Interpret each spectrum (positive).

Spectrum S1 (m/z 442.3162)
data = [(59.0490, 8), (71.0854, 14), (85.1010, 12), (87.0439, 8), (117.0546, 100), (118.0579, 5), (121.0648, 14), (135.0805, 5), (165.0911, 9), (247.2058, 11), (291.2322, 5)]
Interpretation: [M+NH4]+ of C24H40O6; a weak lead is CCCCCCCCCc1ccc(OCCOCCOCCOCC(=O)OC)cc1 or something close to it. Eluted at 1222 s.
Ranked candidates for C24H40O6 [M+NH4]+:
CCCCCCCCCc1ccc(OCCOCCOCCOCC(=O)OC)cc1 (0.43)
CCCCCCC(C)(C)c1ccc(OCCOCCOCCOCC(=O)OC)cc1 (in silico) (0.04)
something else (0.53)
Assigned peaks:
59.0490 = C3H7O+
71.0854 = C5H11+
85.1010 = C6H13+
87.0439 = C4H7O2+
117.0546 = C5H9O3+
121.0648 = C8H9O+
135.0805 = C9H11O+
165.0911 = C10H13O2+
247.2058 = C17H27O+
291.2322 = C19H31O2+

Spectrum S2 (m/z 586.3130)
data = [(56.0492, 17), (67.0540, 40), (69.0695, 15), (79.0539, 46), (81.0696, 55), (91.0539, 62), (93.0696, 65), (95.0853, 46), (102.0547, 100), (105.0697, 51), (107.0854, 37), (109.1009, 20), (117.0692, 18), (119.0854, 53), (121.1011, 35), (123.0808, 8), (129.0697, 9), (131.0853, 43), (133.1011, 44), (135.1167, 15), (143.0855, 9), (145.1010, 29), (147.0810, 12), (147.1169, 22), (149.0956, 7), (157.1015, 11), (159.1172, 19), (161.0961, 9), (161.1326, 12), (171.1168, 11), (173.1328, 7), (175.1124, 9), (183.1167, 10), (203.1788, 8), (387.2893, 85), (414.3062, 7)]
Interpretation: By mass alone: 173.1328 C13H17+, 171.1168 C13H15+, 161.1326 C12H17+, 159.1172 C12H15+, 157.1015 C12H13+, 149.0956 C10H13O+, 147.1169 C11H15+, 145.1010 C11H13+, 143.0855 C11H11+, 135.1167 C10H15+, 133.1011 C10H13+, 131.0853 C10H11+, 129.0697 C10H9+, 123.0808 C8H11O+, 121.1011 C9H13+, 119.0854 C9H11+, 109.1009 C8H13+, 107.0854 C8H11+, 105.0697 C8H9+, 102.0547 C4H8NO2+, 95.0853 C7H11+, 93.0696 C7H9+, 91.0539 C7H7+, 81.0696 C6H9+, 79.0539 C6H7+, 69.0695 C5H9+, 67.0540 C5H7+, 56.0492 C3H6N+. Tentative formulas, best first: C29H49NO9P+ 0.25; C31H44N3O8+ 0.11. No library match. Eluted at 1210 s.

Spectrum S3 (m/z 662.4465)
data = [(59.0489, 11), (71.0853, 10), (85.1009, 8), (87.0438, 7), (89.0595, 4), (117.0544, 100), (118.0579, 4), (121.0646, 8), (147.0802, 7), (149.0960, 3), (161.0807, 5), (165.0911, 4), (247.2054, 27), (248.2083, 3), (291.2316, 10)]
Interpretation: [M+NH4]+ of C34H60O11; a weak lead is CCCCCCCCCc1ccc(OCCOCCOCCOCCOCCOCCOCCOCCOCC(=O)OC)cc1 or something close to it. Eluted at 1206 s.
Ranked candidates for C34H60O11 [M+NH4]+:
CCCCCCCCCc1ccc(OCCOCCOCCOCCOCCOCCOCCOCCOCC(=O)OC)cc1 (0.40)
CCCCCCCCCc1ccc(OCCOCCOCCOCCOCCOCCOCCOCCOCCC(=O)O)cc1 (0.05)
CCC(C)(C)CC(C)(C)c1ccc(OCCOCCOCCOCCOCCOCCOCCOCCOCC(=O)OC)cc1 (in silico) (0.03)
something else (0.52)
Assigned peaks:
59.0489 = C3H7O+
71.0853 = C5H11+
85.1009 = C6H13+
87.0438 = C4H7O2+
89.0595 = C4H9O2+
117.0544 = C5H9O3+
121.0646 = C8H9O+
147.0802 = C10H11O+
161.0807 = C7H13O4+
165.0911 = C10H13O2+
247.2054 = C17H27O+
291.2316 = C19H31O2+

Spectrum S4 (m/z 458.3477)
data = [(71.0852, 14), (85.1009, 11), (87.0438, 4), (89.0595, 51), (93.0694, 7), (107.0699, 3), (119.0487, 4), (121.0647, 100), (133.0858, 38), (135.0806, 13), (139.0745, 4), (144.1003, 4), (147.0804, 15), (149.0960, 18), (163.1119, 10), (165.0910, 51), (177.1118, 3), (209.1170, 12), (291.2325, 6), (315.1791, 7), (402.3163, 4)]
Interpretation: [M+NH4]+ of C25H44O6; a weak lead is CCCCCCCCCc1ccc(OCCOCCOCCOCCOCCO)cc1 or something close to it. Eluted at 1181 s.
Ranked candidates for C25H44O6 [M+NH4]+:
CCCCCCC(C)(C)c1ccc(OCCOCCOCCOCCOCCO)cc1 (0.28)
CCCCCCCCCc1ccc(OCCOCCOCCOCCOCCO)cc1 (0.14)
something else (0.58)
Assigned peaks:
71.0852 = C5H11+
85.1009 = C6H13+
93.0694 = C7H9+
121.0647 = C8H9O+
135.0806 = C9H11O+
147.0804 = C10H11O+
149.0960 = C10H13O+
163.1119 = C11H15O+
165.0910 = C10H13O2+
209.1170 = C12H17O3+

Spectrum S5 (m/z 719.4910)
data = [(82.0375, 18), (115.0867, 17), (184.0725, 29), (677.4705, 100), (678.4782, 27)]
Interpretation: Tentative composition C36H72NaO12+. This ion alone may not settle the call. Eluted at 1177 s.

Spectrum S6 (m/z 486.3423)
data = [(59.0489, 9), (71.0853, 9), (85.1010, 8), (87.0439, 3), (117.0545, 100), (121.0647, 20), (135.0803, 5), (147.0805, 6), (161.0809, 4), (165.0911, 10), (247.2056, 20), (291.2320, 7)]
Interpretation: [M+NH4]+ of C26H44O7; a weak lead is CCCCCCCCCc1ccc(OCCOCCOCCOCCOCC(=O)OC)cc1 or something close to it. Eluted at 1215 s.
Ranked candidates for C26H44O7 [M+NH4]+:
CCCCCCCCCc1ccc(OCCOCCOCCOCCOCC(=O)OC)cc1 (0.27)
something else (0.73)
Assigned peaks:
59.0489 = C3H7O+
71.0853 = C5H11+
85.1010 = C6H13+
117.0545 = C5H9O3+
121.0647 = C8H9O+
135.0803 = C9H11O+
147.0805 = C10H11O+
161.0809 = C7H13O4+
165.0911 = C10H13O2+
247.2056 = C17H27O+
291.2320 = C19H31O2+

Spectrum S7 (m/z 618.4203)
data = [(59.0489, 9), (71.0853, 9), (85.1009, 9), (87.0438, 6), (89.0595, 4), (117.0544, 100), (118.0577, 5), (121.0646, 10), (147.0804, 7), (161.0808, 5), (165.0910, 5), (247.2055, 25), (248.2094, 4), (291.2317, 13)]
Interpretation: [M+NH4]+ of C32H56O10; a weak lead is CCCCCCCCCc1ccc(OCCOCCOCCOCCOCCOCCOCCOCC(=O)OC)cc1 or something close to it. Eluted at 1210 s.
Ranked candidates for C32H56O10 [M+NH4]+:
CCCCCCCCCc1ccc(OCCOCCOCCOCCOCCOCCOCCOCC(=O)OC)cc1 (0.35)
CCCCCCCCCc1ccc(OCCOCCOCCOCCOCCOCCOCCOCCC(=O)O)cc1 (0.07)
something else (0.58)
Assigned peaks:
59.0489 = C3H7O+
71.0853 = C5H11+
85.1009 = C6H13+
87.0438 = C4H7O2+
89.0595 = C4H9O2+
117.0544 = C5H9O3+
121.0646 = C8H9O+
147.0804 = C10H11O+
161.0808 = C7H13O4+
165.0910 = C10H13O2+
247.2055 = C17H27O+
291.2317 = C19H31O2+

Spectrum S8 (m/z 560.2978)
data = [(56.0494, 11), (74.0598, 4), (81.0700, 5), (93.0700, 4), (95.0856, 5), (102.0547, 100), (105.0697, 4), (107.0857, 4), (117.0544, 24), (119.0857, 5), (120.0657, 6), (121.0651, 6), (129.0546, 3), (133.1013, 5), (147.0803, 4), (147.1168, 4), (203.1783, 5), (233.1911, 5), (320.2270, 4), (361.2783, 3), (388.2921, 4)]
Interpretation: By mass alone: 121.0651 C8H9O+, 120.0657 C4H10NO3+, 117.0544 C5H9O3+, 102.0547 C4H8NO2+, 95.0856 C7H11+, 81.0700 C6H9+, 56.0494 C3H6N+. No confident formula. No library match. Eluted at 1177 s.

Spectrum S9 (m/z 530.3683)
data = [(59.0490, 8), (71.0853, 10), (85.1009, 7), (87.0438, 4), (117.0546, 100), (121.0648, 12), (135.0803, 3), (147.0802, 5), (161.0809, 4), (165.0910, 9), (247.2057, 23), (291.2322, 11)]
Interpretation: [M+NH4]+ of C28H48O8; a weak lead is CCCCCCCCCc1ccc(OCCOCCOCCOCCOCCOCC(=O)OC)cc1 or something close to it. Eluted at 1215 s.
Ranked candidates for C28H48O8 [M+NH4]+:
CCCCCCCCCc1ccc(OCCOCCOCCOCCOCCOCC(=O)OC)cc1 (0.27)
CCCCCCC(C)(C)c1ccc(OCCOCCOCCOCCOCCOCC(=O)OC)cc1 (in silico) (0.09)
something else (0.64)
Assigned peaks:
59.0490 = C3H7O+
71.0853 = C5H11+
85.1009 = C6H13+
87.0438 = C4H7O2+
117.0546 = C5H9O3+
121.0648 = C8H9O+
147.0802 = C10H11O+
161.0809 = C7H13O4+
165.0910 = C10H13O2+
247.2057 = C17H27O+
291.2322 = C19H31O2+

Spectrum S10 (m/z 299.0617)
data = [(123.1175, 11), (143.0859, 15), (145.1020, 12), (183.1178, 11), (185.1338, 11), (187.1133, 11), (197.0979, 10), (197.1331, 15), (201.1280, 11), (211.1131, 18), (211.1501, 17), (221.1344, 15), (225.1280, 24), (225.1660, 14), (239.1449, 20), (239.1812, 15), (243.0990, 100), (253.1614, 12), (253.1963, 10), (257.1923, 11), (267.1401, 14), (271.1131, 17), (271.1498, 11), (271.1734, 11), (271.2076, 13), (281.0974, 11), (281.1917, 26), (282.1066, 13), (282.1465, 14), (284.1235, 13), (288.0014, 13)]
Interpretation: Tentative composition C9H15O11+. May be an in-source fragment. Eluted at 1154 s.

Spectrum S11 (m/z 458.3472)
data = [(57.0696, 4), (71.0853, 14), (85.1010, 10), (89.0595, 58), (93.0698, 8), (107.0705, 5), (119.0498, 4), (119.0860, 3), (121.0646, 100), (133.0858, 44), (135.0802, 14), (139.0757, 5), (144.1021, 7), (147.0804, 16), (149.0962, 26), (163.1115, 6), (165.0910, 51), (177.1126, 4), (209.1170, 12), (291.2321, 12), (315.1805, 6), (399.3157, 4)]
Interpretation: [M+NH4]+ of C25H44O6; a weak lead is CCCCCCCCCc1ccc(OCCOCCOCCOCCOCCO)cc1 or something close to it. Class: Benzene and substituted derivatives. Eluted at 1180 s.
Ranked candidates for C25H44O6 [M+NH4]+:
CCCCCCCCCc1ccc(OCCOCCOCCOCCOCCO)cc1 (0.17)
CCCCCCC(C)(C)c1ccc(OCCOCCOCCOCCOCCO)cc1 (0.13)
something else (0.70)
Assigned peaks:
71.0853 = C5H11+
85.1010 = C6H13+
93.0698 = C7H9+
107.0705 = C4H11O3+
121.0646 = C8H9O+
135.0802 = C9H11O+
139.0757 = C8H11O2+
147.0804 = C10H11O+
149.0962 = C10H13O+
163.1115 = C11H15O+
165.0910 = C10H13O2+
209.1170 = C12H17O3+
315.1805 = C16H27O6+

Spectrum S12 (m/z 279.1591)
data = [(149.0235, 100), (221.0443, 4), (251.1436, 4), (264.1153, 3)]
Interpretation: Likely formula C16H22O4 ([M+H]+, ion C16H23O4+). Class: Benzene and substituted derivatives. Eluted at 1155 s.
Ranked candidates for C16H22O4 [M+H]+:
Dibutyl phthalate, CCCCOC(=O)c1ccccc1C(=O)OCCCC (0.30)
Diisobutyl phthalate, CC(C)COC(=O)c1ccccc1C(=O)OCC(C)C (0.17)
something else (0.53)
Assigned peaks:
149.0235 = C8H5O3+

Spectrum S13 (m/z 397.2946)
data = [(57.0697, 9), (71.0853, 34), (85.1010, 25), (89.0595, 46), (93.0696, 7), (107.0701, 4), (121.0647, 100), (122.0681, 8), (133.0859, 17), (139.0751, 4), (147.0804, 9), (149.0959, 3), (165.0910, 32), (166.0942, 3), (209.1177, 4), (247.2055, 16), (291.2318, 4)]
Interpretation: [M+H]+ of C23H40O5; a weak lead is nonoxynol 4, CCCCCCCCCc1ccc(OCCOCCOCCOCCO)cc1 or something close to it. Eluted at 1170 s.
Ranked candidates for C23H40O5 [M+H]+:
CCCCCCC(C)(C)c1ccc(OCCOCCOCCOCCO)cc1 (0.17)
nonoxynol 4, CCCCCCCCCc1ccc(OCCOCCOCCOCCO)cc1 (0.15)
something else (0.68)
Assigned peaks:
57.0697 = C4H9+
71.0853 = C5H11+
85.1010 = C6H13+
93.0696 = C7H9+
121.0647 = C8H9O+
147.0804 = C10H11O+
165.0910 = C10H13O2+
247.2055 = C17H27O+

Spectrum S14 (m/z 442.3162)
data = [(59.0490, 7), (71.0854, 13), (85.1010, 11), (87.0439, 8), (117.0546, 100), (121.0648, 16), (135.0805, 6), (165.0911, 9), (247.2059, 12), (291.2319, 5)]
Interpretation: [M+NH4]+ of C24H40O6; a weak lead is CCCCCCCCCc1ccc(OCCOCCOCCOCC(=O)OC)cc1 or something close to it. Eluted at 1220 s.
Ranked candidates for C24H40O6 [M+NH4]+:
CCCCCCCCCc1ccc(OCCOCCOCCOCC(=O)OC)cc1 (0.43)
CCCCCCC(C)(C)c1ccc(OCCOCCOCCOCC(=O)OC)cc1 (in silico) (0.04)
something else (0.53)
Assigned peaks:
59.0490 = C3H7O+
71.0854 = C5H11+
85.1010 = C6H13+
87.0439 = C4H7O2+
117.0546 = C5H9O3+
121.0648 = C8H9O+
135.0805 = C9H11O+
165.0911 = C10H13O2+
247.2059 = C17H27O+
291.2319 = C19H31O2+

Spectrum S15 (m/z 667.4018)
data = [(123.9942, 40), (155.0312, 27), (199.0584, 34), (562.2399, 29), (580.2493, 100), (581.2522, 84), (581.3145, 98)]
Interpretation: Composition C34H60NaO11+; not identified further. This ion alone may not settle the call. Eluted at 1208 s.

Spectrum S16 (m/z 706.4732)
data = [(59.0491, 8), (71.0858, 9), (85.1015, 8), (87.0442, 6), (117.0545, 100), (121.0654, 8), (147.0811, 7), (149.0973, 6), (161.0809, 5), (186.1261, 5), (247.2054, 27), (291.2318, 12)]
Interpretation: Tentatively CCCCCCCCCc1ccc(OCCOCCOCCOCCOCCOCCOCCOCCOCCOCC(=O)OC)cc1 (C36H64O12, [M+NH4]+). Class: Phenol ethers. Eluted at 1204 s.
Ranked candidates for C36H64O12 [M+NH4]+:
CCCCCCCCCc1ccc(OCCOCCOCCOCCOCCOCCOCCOCCOCCOCC(=O)OC)cc1 (0.63)
CCCCCCCCCc1ccc(OCCOCCOCCOCCOCCOCCOCCOCCOCCOCCC(=O)O)cc1 (0.06)
something else (0.31)
Assigned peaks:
59.0491 = C3H7O+
71.0858 = C5H11+
85.1015 = C6H13+
87.0442 = C4H7O2+
117.0545 = C5H9O3+
121.0654 = C8H9O+
147.0811 = C10H11O+
161.0809 = C7H13O4+
247.2054 = C17H27O+
291.2318 = C19H31O2+

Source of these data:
Source given for the study: environmental samples
Instrument: Q Exactive
Preparation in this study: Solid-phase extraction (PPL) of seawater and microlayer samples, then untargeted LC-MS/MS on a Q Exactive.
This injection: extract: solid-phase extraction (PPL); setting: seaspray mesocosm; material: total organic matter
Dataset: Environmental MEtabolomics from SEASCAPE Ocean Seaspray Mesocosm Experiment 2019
